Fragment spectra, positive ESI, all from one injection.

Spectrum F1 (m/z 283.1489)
Peak: 80.9780 / 333
Peak: 96.9514 / 1639
Peak: 102.9672 / 2413
Peak: 114.9621 / 10000 = H4O3PS+
Peak: 162.9916 / 590
Peak: 171.0281 / 1814
Peak: 222.9868 / 828
Peak: 223.0749 / 2072
Peak: 223.1055 / 829
Peak: 227.0854 / 557 = C8H20O3PS+
Peak: 265.0739 / 301
-> Tentative composition C12H28O3PS+. Class: Organic phosphoric acids and derivatives. Retention 8 s.

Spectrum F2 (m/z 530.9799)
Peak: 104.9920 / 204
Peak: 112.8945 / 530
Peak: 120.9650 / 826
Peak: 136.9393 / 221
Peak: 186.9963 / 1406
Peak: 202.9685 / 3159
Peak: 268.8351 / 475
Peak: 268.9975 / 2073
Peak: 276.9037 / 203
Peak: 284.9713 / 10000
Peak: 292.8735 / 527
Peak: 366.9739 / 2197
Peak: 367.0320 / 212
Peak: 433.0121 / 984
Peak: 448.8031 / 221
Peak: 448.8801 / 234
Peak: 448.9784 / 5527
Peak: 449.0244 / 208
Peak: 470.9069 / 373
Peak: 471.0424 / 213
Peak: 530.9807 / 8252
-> Likely inorganic or metal-containing ion. Retention 24 s.

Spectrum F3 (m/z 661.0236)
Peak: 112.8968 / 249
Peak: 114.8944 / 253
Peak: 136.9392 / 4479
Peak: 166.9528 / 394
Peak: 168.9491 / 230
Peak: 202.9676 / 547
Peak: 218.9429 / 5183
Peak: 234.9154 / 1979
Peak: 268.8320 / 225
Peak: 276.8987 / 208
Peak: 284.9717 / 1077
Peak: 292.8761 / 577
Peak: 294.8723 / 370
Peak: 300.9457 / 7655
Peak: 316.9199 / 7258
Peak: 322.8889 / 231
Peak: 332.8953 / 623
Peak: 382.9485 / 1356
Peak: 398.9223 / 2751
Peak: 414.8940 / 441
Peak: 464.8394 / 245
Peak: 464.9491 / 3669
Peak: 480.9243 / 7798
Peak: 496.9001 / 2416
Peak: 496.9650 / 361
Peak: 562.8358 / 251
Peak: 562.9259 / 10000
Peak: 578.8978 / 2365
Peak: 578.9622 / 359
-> Likely inorganic or metal-containing ion. Retention 22 s.

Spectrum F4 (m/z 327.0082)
Peak: 77.0377 / 1346 = C6H5+
Peak: 80.9754 / 920
Peak: 98.9833 / 10000
Peak: 152.0586 / 1051
Peak: 153.0691 / 949
Peak: 162.9246 / 652
Peak: 168.0583 / 1325
Peak: 174.9908 / 4814 = C3H9ClO4P+
Peak: 215.0255 / 750
Peak: 215.0369 / 250
Peak: 228.0915 / 772
Peak: 250.9892 / 1176
Peak: 250.9997 / 4781
Peak: 251.0438 / 1350
Peak: 327.0085 / 7397 = precursor
-> Tentative composition C9H19Cl3O4P+. Retention 8 s.
Candidates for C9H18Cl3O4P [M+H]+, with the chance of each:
  Tris(2-chloropropyl) phosphate, CC(Cl)COP(=O)(OCC(C)Cl)OCC(C)Cl (18%)
  Tris(1-chloro-2-propyl)phosphate, CC(CCl)OP(=O)(OC(C)CCl)OC(C)CCl (17%)
  bis(1-chloropropan-2-yl) 2-chloropropyl phosphate, CC(Cl)COP(=O)(OC(C)CCl)OC(C)CCl (6%)
  1-chloropropan-2-yl bis(2-chloropropyl) phosphate, CC(Cl)COP(=O)(OCC(C)Cl)OC(C)CCl (4%)
  Tris(3-chloropropyl) phosphate, O=P(OCCCCl)(OCCCCl)OCCCCl (4%)
  not listed (51%)

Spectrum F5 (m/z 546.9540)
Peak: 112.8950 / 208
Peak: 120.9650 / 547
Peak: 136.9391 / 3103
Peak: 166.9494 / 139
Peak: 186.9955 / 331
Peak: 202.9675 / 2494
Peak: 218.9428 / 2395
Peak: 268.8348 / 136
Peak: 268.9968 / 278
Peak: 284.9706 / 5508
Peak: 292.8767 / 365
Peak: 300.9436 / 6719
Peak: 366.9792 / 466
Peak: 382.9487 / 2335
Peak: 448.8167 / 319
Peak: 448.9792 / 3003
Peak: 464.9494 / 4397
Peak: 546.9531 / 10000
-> Likely inorganic or metal-containing ion. Retention 25 s.

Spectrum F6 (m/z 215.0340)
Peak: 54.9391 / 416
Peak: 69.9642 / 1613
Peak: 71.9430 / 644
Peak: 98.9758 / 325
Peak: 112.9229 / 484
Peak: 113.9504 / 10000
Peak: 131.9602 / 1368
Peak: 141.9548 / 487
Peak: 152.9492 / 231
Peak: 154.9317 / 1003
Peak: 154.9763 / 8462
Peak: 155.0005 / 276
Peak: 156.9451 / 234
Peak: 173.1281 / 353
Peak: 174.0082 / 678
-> Likely inorganic or metal-containing ion. Retention 16 s.

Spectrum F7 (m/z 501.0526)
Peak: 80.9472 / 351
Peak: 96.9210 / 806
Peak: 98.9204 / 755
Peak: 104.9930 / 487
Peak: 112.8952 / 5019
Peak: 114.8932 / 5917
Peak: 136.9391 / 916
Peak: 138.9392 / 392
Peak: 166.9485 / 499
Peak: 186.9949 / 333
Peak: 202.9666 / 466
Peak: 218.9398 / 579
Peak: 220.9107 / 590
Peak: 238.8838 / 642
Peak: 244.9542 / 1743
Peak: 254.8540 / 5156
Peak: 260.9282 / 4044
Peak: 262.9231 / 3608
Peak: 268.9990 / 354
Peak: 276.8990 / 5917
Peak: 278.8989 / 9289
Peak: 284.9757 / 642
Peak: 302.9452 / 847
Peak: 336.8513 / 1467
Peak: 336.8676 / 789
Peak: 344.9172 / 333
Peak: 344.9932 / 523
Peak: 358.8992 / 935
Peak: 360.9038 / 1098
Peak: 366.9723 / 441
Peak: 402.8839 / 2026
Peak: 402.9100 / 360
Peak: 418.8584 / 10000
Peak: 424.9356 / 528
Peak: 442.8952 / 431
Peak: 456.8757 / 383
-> Likely inorganic or metal-containing ion. Retention 21 s.

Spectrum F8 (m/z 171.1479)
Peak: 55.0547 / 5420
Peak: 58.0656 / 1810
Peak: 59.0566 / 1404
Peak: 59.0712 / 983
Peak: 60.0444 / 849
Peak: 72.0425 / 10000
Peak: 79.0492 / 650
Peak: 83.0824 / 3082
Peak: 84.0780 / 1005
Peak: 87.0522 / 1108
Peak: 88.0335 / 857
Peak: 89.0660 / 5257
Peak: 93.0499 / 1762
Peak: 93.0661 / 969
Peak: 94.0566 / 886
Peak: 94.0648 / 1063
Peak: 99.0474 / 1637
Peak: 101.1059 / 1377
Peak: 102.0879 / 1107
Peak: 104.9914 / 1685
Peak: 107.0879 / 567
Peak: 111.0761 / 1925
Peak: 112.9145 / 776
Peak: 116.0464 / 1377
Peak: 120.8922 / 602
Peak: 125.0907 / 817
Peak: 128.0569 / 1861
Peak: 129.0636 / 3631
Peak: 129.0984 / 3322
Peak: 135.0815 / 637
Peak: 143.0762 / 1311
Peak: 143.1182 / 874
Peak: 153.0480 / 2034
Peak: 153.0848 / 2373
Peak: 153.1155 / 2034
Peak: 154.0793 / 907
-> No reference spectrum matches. No formula scored well. Small ions: 143.1182 C7H15N2O+, 60.0444 C2H6NO+, 58.0656 C3H8N+, 55.0547 C4H7+. Retention 13 s.

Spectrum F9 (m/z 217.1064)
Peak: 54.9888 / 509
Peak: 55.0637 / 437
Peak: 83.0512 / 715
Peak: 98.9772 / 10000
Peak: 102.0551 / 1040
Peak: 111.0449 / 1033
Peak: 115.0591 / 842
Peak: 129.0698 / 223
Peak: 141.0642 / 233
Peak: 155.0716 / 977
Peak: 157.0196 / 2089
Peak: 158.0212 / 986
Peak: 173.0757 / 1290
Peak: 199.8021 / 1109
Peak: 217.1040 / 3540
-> Tentative composition C10H17O5+. The call may need more than this one scan. Much of the strong signal is not assigned to this ion. Retention 19 s.

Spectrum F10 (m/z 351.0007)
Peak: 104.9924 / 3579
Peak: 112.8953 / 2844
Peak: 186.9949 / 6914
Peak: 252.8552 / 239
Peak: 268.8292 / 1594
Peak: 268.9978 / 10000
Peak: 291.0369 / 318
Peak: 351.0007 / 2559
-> Probably not a sample metabolite as such: salt cluster ion, C8H12O8Na5+. Retention 23 s.

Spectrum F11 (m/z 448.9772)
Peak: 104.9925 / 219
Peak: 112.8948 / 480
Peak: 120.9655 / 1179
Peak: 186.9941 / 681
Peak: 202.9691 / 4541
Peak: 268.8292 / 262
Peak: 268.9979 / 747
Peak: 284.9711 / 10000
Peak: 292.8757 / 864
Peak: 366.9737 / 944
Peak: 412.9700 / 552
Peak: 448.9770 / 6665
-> Likely inorganic or metal-containing ion. Retention 24 s.

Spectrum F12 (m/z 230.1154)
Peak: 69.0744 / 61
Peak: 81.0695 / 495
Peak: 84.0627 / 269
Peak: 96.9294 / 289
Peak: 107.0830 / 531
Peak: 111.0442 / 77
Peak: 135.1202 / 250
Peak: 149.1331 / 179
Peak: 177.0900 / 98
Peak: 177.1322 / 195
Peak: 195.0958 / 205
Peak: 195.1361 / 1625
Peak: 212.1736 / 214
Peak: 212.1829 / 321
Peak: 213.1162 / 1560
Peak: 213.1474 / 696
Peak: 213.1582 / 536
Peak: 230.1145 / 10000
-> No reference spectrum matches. No formula scored well. Small ions: 149.1331 C11H17+, 81.0695 C6H9+. Retention 26 s.

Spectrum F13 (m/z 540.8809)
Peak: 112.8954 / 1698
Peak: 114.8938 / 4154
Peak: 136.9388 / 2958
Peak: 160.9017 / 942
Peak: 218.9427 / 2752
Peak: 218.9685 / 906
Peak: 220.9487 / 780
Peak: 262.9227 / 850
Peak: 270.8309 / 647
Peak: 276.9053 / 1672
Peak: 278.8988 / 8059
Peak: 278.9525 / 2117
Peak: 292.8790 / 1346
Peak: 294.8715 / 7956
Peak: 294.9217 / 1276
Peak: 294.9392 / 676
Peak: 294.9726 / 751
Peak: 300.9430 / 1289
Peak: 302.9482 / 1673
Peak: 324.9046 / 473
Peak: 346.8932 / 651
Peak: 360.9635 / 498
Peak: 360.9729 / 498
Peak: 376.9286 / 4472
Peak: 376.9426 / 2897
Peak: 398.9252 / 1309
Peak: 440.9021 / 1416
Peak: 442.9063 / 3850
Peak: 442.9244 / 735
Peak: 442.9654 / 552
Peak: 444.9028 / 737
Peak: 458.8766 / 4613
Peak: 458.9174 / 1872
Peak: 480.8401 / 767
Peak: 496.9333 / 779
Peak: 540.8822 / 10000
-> Likely inorganic or metal-containing ion. Retention 24 s.

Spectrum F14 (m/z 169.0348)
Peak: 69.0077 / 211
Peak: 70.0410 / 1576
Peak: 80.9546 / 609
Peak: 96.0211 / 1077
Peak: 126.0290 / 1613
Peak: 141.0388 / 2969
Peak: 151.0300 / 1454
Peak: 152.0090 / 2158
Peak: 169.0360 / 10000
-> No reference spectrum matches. No formula scored well. Neutral losses: NH3 to 152.0090, CO to 141.0388, HNCO to 126.0290. Small ions: 69.0077 C2HN2O+. Retention 20 s.

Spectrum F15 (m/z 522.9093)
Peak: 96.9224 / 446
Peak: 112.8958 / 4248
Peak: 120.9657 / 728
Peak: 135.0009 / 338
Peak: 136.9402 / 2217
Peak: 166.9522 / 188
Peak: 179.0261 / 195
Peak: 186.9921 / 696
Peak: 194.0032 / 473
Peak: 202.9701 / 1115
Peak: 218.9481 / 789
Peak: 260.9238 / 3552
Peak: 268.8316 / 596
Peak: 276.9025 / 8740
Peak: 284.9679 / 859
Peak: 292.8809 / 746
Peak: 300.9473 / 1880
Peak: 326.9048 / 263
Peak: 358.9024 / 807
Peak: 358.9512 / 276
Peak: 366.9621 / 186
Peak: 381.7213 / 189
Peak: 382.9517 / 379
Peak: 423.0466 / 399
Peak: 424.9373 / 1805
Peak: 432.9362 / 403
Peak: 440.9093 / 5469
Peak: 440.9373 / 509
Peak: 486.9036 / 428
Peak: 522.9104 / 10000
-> Likely inorganic or metal-containing ion. Retention 24 s.

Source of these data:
Species named by the depositors: Homo sapiens
Study design: Obese subfertile women underwent a very low energy diet with liquid meal replacement or standard dietary counseling and education. Plasma was profiled before and after the intervention to assess metabolic effects of weight reduction.
Data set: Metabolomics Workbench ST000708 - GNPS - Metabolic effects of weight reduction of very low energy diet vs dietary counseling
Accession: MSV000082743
